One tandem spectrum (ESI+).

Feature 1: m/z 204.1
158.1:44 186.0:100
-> Ion formula probably C8H14NO5+. This scan alone may not settle the call. Observed at 1008 s. Energy setting: 35.

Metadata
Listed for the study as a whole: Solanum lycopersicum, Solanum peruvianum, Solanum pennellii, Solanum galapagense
Mass spectrometer: LTQ-FT (Thermo Fisher Scientific)
Sample: cultivar: LA3858; tissue: fruit; organism: Solanum peruvianum
Dataset: Comparison of fruit metabolites among tomato varieties 2
Accession: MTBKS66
